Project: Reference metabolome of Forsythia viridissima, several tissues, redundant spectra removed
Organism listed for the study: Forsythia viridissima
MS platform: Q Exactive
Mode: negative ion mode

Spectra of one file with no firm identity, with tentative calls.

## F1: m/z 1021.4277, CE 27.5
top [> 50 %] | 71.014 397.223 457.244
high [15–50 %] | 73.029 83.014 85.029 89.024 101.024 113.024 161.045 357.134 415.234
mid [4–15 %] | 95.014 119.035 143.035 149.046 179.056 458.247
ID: By mass alone: 113.024 C5H5O3-, 101.024 C4H5O3-, 95.014 C5H3O2-, 89.024 C3H5O3-, 85.029 C4H5O2-, 83.014 C4H3O2-, 73.029 C3H5O2-, 71.014 C3H3O2-. Commonly read as 113.024 (hexuronic acid or hexose fragment), 89.024 (lactate), though other structures fit. No confident formula. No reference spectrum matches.

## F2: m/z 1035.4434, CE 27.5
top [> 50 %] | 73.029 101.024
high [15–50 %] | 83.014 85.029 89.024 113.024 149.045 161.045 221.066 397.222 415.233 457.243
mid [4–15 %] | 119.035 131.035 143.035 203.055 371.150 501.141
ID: By mass alone: 113.024 C5H5O3-, 101.024 C4H5O3-, 89.024 C3H5O3-, 85.029 C4H5O2-, 83.014 C4H3O2-, 73.029 C3H5O2-. Commonly read as 113.024 (hexuronic acid or hexose fragment), 89.024 (lactate), though other structures fit. No confident formula. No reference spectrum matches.

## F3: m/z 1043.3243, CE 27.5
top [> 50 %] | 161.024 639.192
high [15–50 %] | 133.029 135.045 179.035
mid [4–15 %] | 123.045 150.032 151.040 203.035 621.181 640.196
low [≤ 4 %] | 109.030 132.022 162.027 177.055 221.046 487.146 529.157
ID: Ion formula probably C46H59O27-. Confidence 0.61.
Fragment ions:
123.045 C7H7O2-
133.029 C8H5O2-
135.045 C8H7O2-
151.040 C8H7O3-
161.024 C9H5O3-
179.035 C9H7O4-
203.035 C11H7O4-

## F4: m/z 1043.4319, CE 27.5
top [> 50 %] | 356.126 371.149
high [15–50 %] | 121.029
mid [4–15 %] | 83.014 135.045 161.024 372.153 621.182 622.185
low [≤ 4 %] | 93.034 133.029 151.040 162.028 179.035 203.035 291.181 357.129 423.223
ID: By mass alone: 121.029 C7H5O2-, 83.014 C4H3O2-. No confident formula. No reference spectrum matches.

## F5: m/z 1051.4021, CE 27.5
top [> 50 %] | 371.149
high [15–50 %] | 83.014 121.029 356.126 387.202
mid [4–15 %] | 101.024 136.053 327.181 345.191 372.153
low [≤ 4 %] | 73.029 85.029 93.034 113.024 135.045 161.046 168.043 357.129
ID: Ion formula probably C50H67O24-.

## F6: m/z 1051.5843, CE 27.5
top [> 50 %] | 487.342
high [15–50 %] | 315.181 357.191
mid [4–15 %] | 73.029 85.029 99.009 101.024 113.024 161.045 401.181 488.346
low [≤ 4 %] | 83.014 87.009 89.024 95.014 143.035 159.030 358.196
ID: By mass alone: 113.024 C5H5O3-, 101.024 C4H5O3-, 85.029 C4H5O2-, 73.029 C3H5O2-. No confident formula. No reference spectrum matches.

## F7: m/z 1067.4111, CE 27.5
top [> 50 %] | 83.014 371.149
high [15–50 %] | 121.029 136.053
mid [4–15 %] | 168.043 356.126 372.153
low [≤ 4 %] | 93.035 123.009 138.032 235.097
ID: By mass alone: 121.029 C7H5O2-, 83.014 C4H3O2-. No confident formula. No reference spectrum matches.

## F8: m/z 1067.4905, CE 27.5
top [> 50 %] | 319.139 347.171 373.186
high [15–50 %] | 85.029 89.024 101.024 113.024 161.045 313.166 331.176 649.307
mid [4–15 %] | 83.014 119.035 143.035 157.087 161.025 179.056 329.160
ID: Ion formula probably C49H79O25-. Confidence 0.58.
Fragment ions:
83.014 C4H3O2-
85.029 C4H5O2-
89.024 C3H5O3-
101.024 C4H5O3-
113.024 C5H5O3-
119.035 C4H7O4-
143.035 C6H7O4-
157.087 C8H13O3-
161.025 C9H5O3-
161.045 C6H9O5-
179.056 C6H11O6-
313.166 C16H25O6-
331.176 C16H27O7-
649.307 C30H49O15-
